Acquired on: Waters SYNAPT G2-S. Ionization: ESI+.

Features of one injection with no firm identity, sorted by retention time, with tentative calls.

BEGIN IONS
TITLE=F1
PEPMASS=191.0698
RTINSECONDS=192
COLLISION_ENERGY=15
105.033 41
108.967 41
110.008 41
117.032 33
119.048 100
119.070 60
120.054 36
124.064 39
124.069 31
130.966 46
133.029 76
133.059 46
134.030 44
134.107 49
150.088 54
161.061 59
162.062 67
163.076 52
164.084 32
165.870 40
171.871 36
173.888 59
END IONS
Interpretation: Tentative composition C11H11O3+. Some main peaks are unassigned, so the spectrum may be mixed.

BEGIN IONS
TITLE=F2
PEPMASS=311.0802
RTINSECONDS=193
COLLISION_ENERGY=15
107.086 50 C8H11+
107.895 42
108.044 100 C6H6NO+
124.052 94
147.048 76 C6H11O2S+
154.062 98 C6H8N3O2+
156.076 86 C6H10N3O2+
156.890 61
159.965 44
166.076 50
167.977 62
169.046 45
171.011 44 C7H7O3S+
173.054 48
173.062 52
203.069 55
204.082 92
245.100 52
247.040 67
283.096 48
288.193 45
290.084 55
END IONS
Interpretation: Tentatively Sulfadimethoxine, COc1cc(NS(=O)(=O)c2ccc(N)cc2)nc(OC)n1 or a related isomer (C12H14N4O4S, [M+H]+).
Chance of each structure for C12H14N4O4S [M+H]+: Sulfadimethoxine, COc1cc(NS(=O)(=O)c2ccc(N)cc2)nc(OC)n1 (0.32) | Sulfadoxine, COc1ncnc(NS(=O)(=O)c2ccc(N)cc2)c1OC (0.05) | not listed (0.63)

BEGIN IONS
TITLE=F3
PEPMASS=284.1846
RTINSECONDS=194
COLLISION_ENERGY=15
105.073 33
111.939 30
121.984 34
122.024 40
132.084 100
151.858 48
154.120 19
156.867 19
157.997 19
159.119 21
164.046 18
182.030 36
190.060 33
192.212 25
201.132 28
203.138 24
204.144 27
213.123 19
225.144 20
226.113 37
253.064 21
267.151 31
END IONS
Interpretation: Tentative composition C15H26NO4+. A better scan would help confirm this. Some main peaks are unassigned, so the spectrum may be mixed.

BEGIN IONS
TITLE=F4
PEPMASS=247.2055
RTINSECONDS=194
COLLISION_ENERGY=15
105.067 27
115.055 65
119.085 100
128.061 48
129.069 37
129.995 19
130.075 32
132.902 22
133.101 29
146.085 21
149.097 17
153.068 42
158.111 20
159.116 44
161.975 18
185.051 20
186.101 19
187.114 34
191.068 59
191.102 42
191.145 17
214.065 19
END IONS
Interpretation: Tentative composition C17H27O+. Some main peaks are unassigned, so the spectrum may be mixed. The spectrum may be mixed.

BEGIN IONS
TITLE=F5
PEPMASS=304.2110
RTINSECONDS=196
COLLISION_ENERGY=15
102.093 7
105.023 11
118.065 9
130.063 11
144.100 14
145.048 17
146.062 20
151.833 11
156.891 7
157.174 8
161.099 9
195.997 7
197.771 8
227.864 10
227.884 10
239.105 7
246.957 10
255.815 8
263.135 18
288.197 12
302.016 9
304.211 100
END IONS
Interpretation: Tentative composition C15H30NO5+. A better scan would help confirm this. Some main peaks are unassigned, so the spectrum may be mixed.

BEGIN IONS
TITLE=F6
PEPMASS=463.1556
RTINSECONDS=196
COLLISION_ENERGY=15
197.111 5
204.957 5
207.030 6 C10H7O5+
215.975 7
244.722 6
249.816 5
271.125 7
287.051 6 C13H12NaO6+
287.124 100 C15H20NaO4+
288.129 13
289.142 8
291.771 6
300.078 6
321.375 5
336.177 7
339.209 6
350.056 7
359.085 7
360.436 5
405.710 5
413.438 6
444.223 8
END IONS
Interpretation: Likely formula C21H28O10 ([M+Na]+, ion C21H28NaO10+). A better scan would help confirm this.
Chance of each structure for C21H28O10 [M+Na]+: gamma-CEHC glucuronide, Cc1c(OC2OC(C(=O)O)C(O)C(O)C2O)cc2c(c1C)OC(C)(CCC(=O)O)CC2 (0.40) | not listed (0.60)

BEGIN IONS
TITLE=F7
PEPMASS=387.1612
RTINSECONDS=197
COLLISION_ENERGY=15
121.028 7 C7H5O2+
148.039 5
149.023 100 C8H5O3+
150.028 3
167.050 3
171.117 3
175.149 3
202.001 3
211.129 9 C10H20NaO3+
226.104 5
234.066 4
302.837 9
307.732 4
323.100 3
327.304 6
381.987 4
387.166 8 C16H28NaO9+ precursor
END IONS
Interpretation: Likely formula C16H28O9 ([M+Na]+, ion C16H28NaO9+). A better scan would help confirm this.

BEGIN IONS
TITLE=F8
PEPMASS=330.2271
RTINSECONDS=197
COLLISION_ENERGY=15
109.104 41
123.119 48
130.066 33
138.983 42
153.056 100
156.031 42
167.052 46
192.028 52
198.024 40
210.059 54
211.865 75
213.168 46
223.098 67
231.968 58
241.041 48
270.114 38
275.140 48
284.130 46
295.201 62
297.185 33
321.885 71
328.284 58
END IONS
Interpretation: Tentative composition C17H32NO5+. A better scan would help confirm this. Some main peaks are unassigned, so the spectrum may be mixed.

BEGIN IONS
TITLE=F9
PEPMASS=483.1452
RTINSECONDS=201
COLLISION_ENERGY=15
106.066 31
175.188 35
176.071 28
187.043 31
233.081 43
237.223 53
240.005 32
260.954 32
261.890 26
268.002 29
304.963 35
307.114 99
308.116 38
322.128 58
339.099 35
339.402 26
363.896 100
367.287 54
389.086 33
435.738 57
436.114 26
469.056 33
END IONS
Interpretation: Tentative composition C20H28NaO12+. A better scan would help confirm this. Some main peaks are unassigned, so the spectrum may be mixed.

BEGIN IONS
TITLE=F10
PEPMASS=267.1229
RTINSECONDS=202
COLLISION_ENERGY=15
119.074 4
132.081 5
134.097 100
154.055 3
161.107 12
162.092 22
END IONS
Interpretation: Tentative composition C14H19O5+. A better scan would help confirm this. Some main peaks are unassigned, so the spectrum may be mixed.

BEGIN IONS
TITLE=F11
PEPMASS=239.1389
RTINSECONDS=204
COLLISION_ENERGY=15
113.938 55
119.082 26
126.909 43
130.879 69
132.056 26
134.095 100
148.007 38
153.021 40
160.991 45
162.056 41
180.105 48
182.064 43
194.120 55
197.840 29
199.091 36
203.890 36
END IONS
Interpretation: The ion is C12H19N2O3+. A better scan would help confirm this. Some main peaks are unassigned, so the spectrum may be mixed.

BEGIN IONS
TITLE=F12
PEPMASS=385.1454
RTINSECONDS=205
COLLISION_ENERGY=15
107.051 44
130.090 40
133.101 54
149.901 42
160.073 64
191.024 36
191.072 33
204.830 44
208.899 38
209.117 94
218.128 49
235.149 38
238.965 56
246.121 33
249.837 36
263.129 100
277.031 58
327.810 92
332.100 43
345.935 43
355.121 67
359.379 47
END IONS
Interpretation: The ion is C16H26NaO9+. A better scan would help confirm this. Some main peaks are unassigned, so the spectrum may be mixed.

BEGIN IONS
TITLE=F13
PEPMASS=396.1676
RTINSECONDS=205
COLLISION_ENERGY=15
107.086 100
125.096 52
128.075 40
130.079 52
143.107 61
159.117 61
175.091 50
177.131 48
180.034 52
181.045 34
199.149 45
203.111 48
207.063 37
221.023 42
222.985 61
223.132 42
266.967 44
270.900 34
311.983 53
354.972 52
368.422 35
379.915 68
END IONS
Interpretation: Tentative composition C16H30NO8S+. A better scan would help confirm this.

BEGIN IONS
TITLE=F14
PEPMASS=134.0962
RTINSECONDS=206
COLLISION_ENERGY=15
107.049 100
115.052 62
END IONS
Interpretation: The ion is C9H12N+. A better scan would help confirm this. Some main peaks are unassigned, so the spectrum may be mixed.

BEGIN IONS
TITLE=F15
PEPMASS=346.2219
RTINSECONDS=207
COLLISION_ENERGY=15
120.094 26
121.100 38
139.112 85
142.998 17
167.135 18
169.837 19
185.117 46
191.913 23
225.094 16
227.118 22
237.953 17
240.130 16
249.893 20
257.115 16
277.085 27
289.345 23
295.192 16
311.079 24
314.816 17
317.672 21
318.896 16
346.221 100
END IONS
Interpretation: Tentative composition C17H32NO6+. The call may need more than this one scan. Some main peaks are unassigned, so the spectrum may be mixed.
